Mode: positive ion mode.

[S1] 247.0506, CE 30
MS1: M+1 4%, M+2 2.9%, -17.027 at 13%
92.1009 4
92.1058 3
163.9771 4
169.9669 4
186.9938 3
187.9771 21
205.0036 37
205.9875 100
Likely inorganic or metal-containing ion. Observed at 3.7 min.

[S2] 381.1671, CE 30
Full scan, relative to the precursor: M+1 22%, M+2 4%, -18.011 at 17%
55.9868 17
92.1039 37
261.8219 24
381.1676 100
The ion is C21H26NaO5+. Another ion of the same compound would help confirm this. Observed at 3.7 min.

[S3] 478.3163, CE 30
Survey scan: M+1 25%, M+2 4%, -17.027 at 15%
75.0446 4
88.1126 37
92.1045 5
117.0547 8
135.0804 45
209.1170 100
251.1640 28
Ion formula probably C27H44NO6+. Class: Benzene and substituted derivatives. Observed at 3.7 min.
Fragment ions: 75.0446: C3H7O2+ | 117.0547: C5H9O3+ | 135.0804: C9H11O+ | 209.1170: C12H17O3+

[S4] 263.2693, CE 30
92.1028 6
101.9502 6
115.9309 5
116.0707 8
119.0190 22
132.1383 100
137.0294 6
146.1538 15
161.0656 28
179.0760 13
Ion formula probably C14H35N2O2+. The spectrum may be mixed. Observed at 3.7 min.
Fragment ions: 132.1383: C7H18NO+ | 146.1538: C8H20NO+

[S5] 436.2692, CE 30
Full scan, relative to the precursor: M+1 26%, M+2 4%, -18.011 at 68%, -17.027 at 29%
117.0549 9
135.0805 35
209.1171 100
Likely CC(C)OCC(O)COc1ccc(C(C)(C)c2ccc(OCC(O)CO)cc2)cc1 (C24H34O6, [M+NH4]+). Class: Benzene and substituted derivatives. Observed at 3.7 min.
Fragment ions: 117.0549: C5H9O3+ | 135.0805: C9H11O+ | 209.1171: C12H17O3+
Ranked candidates for C24H34O6 [M+NH4]+: CC(C)OCC(O)COc1ccc(C(C)(C)c2ccc(OCC(O)CO)cc2)cc1 0.78 | something else 0.22

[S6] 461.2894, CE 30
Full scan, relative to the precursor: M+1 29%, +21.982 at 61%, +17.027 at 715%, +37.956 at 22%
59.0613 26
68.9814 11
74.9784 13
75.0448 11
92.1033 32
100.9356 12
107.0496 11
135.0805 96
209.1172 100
Tentatively CC(C)OCC(O)COc1ccc(C(C)(C)c2ccc(OCC(O)COC(C)C)cc2)cc1 (C27H40O6, [M+H]+). Class: Benzene and substituted derivatives. Observed at 3.7 min.
Fragment ions: 75.0448: C3H7O2+ | 107.0496: C7H7O+ | 135.0805: C9H11O+ | 209.1172: C12H17O3+
Ranked candidates for C27H40O6 [M+H]+: CC(C)OCC(O)COc1ccc(C(C)(C)c2ccc(OCC(O)COC(C)C)cc2)cc1 0.58 | something else 0.42

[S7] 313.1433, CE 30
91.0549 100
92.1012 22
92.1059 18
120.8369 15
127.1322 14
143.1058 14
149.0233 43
[M+H]+ of C19H20O4; a weak lead is Benzyl butyl phthalate, CCCCOC(=O)c1ccccc1C(=O)OCc1ccccc1 or something close to it. Class: Benzene and substituted derivatives. This scan alone may not settle the call. The spectrum may be mixed. Observed at 3.7 min.
Fragment ions: 91.0549: C7H7+ | 149.0233: C8H5O3+
Ranked candidates for C19H20O4 [M+H]+: Benzyl butyl phthalate, CCCCOC(=O)c1ccccc1C(=O)OCc1ccccc1 0.67 | something else 0.33

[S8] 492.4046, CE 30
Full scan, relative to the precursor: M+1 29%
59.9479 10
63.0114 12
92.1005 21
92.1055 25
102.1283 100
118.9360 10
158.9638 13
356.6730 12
Ion formula probably C30H54NO4+. This scan alone may not settle the call. Observed at 3.7 min.
Fragment ions: 63.0114: C4HN+• | 102.1283: C6H16N+

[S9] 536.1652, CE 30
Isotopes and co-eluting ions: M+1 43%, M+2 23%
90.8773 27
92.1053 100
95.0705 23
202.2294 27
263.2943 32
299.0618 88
Likely siloxane background ion. This scan alone may not settle the call. Observed at 3.7 min.

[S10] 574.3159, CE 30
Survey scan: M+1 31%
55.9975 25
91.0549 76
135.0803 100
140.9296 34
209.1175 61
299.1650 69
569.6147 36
Tentatively CC(C)(c1ccc(OCC(O)COCc2ccccc2)cc1)c1ccc(OCC(O)COCc2ccccc2)cc1 (C35H40O6, [M+NH4]+). Observed at 3.7 min.
Fragment ions: 91.0549: C7H7+ | 135.0803: C9H11O+ | 209.1175: C12H17O3+ | 299.1650: C19H23O3+
Ranked candidates for C35H40O6 [M+NH4]+: CC(C)(c1ccc(OCC(O)COCc2ccccc2)cc1)c1ccc(OCC(O)COCc2ccccc2)cc1 0.69 | something else 0.31

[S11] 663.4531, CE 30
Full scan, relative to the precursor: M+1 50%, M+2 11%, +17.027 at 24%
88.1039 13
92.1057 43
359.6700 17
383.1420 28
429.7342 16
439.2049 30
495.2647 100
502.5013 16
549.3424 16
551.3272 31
The ion is C42H64O4P+. This scan alone may not settle the call. Observed at 3.8 min.

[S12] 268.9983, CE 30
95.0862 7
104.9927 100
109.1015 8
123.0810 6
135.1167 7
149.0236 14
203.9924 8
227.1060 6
Likely salt cluster ion: C6H9O6Na4+. The spectrum may be mixed. Observed at 3.8 min.

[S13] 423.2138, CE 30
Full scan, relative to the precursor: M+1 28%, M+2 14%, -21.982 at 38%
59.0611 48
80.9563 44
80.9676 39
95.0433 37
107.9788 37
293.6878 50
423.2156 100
The ion is C24H32NaO5+. Another ion of the same compound would help confirm this. Much of the strong signal is not assigned to this ion. Observed at 3.8 min.

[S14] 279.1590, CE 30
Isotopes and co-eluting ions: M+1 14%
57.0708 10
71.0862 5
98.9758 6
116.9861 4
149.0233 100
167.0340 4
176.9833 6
Tentatively MEHP, CCCCC(CC)COC(=O)c1ccccc1C(=O)O (C16H22O4, [M+H]+). Class: Benzene and substituted derivatives. Observed at 3.8 min.
Fragment ions: 57.0708: C4H9+ | 71.0862: C5H11+ | 149.0233: C8H5O3+ | 167.0340: C8H7O4+
Ranked candidates for C16H22O4 [M+H]+: MEHP, CCCCC(CC)COC(=O)c1ccccc1C(=O)O 0.55 | Dibutyl phthalate, CCCCOC(=O)c1ccccc1C(=O)OCCCC 0.08 | Octyl hydrogen phthalate, CCCCCCCCOC(=O)c1ccccc1C(=O)O 0.06 | Diisobutyl phthalate, CC(C)COC(=O)c1ccccc1C(=O)OCC(C)C 0.04 | something else 0.27

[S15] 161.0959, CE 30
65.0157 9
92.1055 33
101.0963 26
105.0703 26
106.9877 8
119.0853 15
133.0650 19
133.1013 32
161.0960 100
The ion is C11H13O+. The spectrum may be mixed. Observed at 3.8 min.
Fragment ions: 105.0703: C8H9+ | 119.0853: C9H11+ | 133.0650: C9H9O+ | 133.1013: C10H13+ | 161.0960: C11H13O+ (precursor)
Ranked candidates for C11H14O2 [M+H-H2O]+: 1-phenylethyl propionate, CCC(=O)OC(C)c1ccccc1 0.30 | 3-(4-ethylphenyl)propanoic Acid, CCc1ccc(CCC(=O)O)cc1 0.15 | something else 0.55

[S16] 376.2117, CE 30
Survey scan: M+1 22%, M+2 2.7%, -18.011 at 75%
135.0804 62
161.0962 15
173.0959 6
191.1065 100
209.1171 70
Likely Bisphenol A (2,3-dihydroxypropyl) glycidyl ether, CC(C)(c1ccc(OCC(O)CO)cc1)c1ccc(OCC2CO2)cc1 (C21H26O5, [M+NH4]+). Observed at 3.8 min.
Fragment ions: 135.0804: C9H11O+ | 161.0962: C11H13O+ | 173.0959: C12H13O+ | 191.1065: C12H15O2+ from *C(C)(C)c1ccc(OCC2CO2)cc1 | 209.1171: C12H17O3+ from *C(C)(C)c1ccc(OCC(O)CO)cc1
Ranked candidates for C21H26O5 [M+NH4]+: Bisphenol A (2,3-dihydroxypropyl) glycidyl ether, CC(C)(c1ccc(OCC(O)CO)cc1)c1ccc(OCC2CO2)cc1 0.88 | something else 0.12

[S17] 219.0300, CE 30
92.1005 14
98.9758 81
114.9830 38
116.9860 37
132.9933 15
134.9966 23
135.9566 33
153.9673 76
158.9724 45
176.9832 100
Likely inorganic or metal-containing ion. The spectrum may be mixed. Observed at 3.8 min.

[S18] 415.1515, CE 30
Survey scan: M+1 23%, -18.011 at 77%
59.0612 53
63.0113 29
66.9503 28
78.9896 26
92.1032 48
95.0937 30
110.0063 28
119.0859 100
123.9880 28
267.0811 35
The ion is C21H28KO6+. Another ion of the same compound would help confirm this. Much of the strong signal is not assigned to this ion. Observed at 3.8 min.

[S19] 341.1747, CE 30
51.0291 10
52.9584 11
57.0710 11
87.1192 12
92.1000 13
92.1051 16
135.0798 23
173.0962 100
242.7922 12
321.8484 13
Likely Bisphenol A diglycidyl ether, CC(C)(c1ccc(OCC2CO2)cc1)c1ccc(OCC2CO2)cc1 (C21H24O4, [M+H]+). This scan alone may not settle the call. The spectrum may be mixed. Observed at 3.8 min.
Fragment ions: 57.0710: C4H9+ | 173.0962: C12H13O+
Ranked candidates: Bisphenol A diglycidyl ether, CC(C)(c1ccc(OCC2CO2)cc1)c1ccc(OCC2CO2)cc1 as [M+H]+ 0.79 | Bisphenol A (2,3-dihydroxypropyl) glycidyl ether, CC(C)(c1ccc(OCC(O)CO)cc1)c1ccc(OCC2CO2)cc1 as [M+H-H2O]+ 0.03 | something else 0.18

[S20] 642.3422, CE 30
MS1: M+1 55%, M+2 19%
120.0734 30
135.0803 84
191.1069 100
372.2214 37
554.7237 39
C39H48NO7+; most likely C39H44O7 as [M+NH4]+. No structure assigned. Observed at 3.8 min.
Fragment ions: 135.0803: C9H11O+ | 191.1069: C12H15O2+
Ranked candidates for C39H44O7 [M+NH4]+: CC(C)(c1ccc(OCC(O)COc2ccc(C(C)(C)c3ccc(OCC4CO4)cc3)cc2)cc1)c1ccc(OCC2CO2)cc1 0.48 | something else 0.52

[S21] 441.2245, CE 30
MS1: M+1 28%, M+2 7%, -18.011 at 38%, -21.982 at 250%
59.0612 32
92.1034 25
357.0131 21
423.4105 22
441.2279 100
The ion is C24H34NaO6+. Another ion of the same compound would help confirm this. Observed at 3.8 min.

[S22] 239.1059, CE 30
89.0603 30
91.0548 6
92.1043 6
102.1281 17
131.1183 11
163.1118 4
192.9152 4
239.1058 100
Tentatively 4-(2-Hydroxyethyl)-1-piperazineethanesulfonic acid, O=S(=O)(O)CCN1CCN(CCO)CC1 (C8H18N2O4S, [M+H]+). The spectrum may be mixed. Observed at 3.8 min.
Fragment ions: 89.0603: C4H9O2+ | 91.0548: C7H7+ | 102.1281: C6H16N+ | 131.1183: C6H15N2O+ | 239.1058: C8H19N2O4S+ (precursor)

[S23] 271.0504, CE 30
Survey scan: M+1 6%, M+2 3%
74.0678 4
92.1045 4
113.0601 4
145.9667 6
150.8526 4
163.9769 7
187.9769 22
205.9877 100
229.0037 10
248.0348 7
Likely inorganic or metal-containing ion. Observed at 3.8 min.

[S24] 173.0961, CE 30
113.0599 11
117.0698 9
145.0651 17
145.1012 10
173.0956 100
C12H13O+; most likely C12H12O as [M+H]+. No structure assigned. The spectrum may be mixed. Observed at 3.8 min.
Fragment ions: 117.0698: C9H9+ | 145.0651: C10H9O+ | 145.1012: C11H13+ | 173.0956: C12H13O+ (precursor)
Ranked candidates for C12H12O [M+H]+: 2-ethoxynaphthalene, CCOc1ccc2ccccc2c1 0.37 | 3-methylidene-1,2,2a,8b-tetrahydrocyclobuta[c]chromene, C=C1Oc2ccccc2C2CCC12 0.10 | tetracyclo[6.3.1.01,5.05,11]dodeca-6,9-dien-12-one, O=C1C2C=CC3C4(C=C2)CCCC134 0.07 | something else 0.46

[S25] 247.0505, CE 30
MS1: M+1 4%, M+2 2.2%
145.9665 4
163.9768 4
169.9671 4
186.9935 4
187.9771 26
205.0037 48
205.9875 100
Likely inorganic or metal-containing ion. Observed at 3.8 min.

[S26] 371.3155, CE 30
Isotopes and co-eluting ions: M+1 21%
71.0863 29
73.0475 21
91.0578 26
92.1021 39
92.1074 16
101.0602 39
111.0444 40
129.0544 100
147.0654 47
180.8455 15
The ion is C22H43O4+. This scan alone may not settle the call. Observed at 3.8 min.
Fragment ions: 71.0863: C5H11+ | 101.0602: C5H9O2+ | 111.0444: C6H7O2+ | 129.0544: C6H9O3+ | 147.0654: C6H11O4+

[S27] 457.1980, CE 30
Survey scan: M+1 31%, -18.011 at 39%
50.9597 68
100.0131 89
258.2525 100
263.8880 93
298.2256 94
The ion is C24H34KO6+. Another ion of the same compound would help confirm this. Much of the strong signal is not assigned to this ion. Observed at 3.9 min.

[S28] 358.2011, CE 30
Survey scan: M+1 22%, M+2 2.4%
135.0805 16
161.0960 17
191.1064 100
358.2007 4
Likely Bisphenol A diglycidyl ether, CC(C)(c1ccc(OCC2CO2)cc1)c1ccc(OCC2CO2)cc1 (C21H24O4, [M+NH4]+). Class: Benzene and substituted derivatives. Observed at 3.9 min.
Fragment ions: 135.0805: C9H11O+ | 161.0960: C11H13O+ | 191.1064: C12H15O2+ from *C(C)(C)c1ccc(OCC2CO2)cc1 | 358.2007: C21H28NO4+ (precursor)
Ranked candidates for C21H24O4 [M+NH4]+: Bisphenol A diglycidyl ether, CC(C)(c1ccc(OCC2CO2)cc1)c1ccc(OCC2CO2)cc1 0.90 | something else 0.10

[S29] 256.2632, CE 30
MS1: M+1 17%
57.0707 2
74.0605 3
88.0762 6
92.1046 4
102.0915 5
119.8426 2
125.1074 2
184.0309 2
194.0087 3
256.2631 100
[M+H]+ of C16H33NO; a weak lead is Palmitamide, CCCCCCCCCCCCCCCC(N)=O or something close to it. Observed at 3.9 min.
Fragment ions: 57.0707: C4H9+ | 74.0605: C3H8NO+ | 88.0762: C4H10NO+ | 102.0915: C5H12NO+ | 256.2631: C16H34NO+ (precursor)
Ranked candidates for C16H33NO [M+H]+: Palmitamide, CCCCCCCCCCCCCCCC(N)=O 0.26 | something else 0.74

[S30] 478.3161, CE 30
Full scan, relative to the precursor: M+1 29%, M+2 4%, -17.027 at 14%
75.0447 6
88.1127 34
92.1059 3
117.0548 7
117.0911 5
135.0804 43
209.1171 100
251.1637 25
Ion formula probably C27H44NO6+. Class: Benzene and substituted derivatives. Observed at 3.9 min.
Fragment ions: 75.0447: C3H7O2+ | 117.0548: C5H9O3+ | 117.0911: C6H13O2+ | 135.0804: C9H11O+ | 209.1171: C12H17O3+

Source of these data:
Sample origin: Homo sapiens
Mass spectrometer: Thermo Q Exactive Orbitrap
Sample metadata: extract: MeOH:MeCN:H2O (5:3:2); method: lipidomics, positive mode; material: cultured CD34+-derived reticulocytes
Title: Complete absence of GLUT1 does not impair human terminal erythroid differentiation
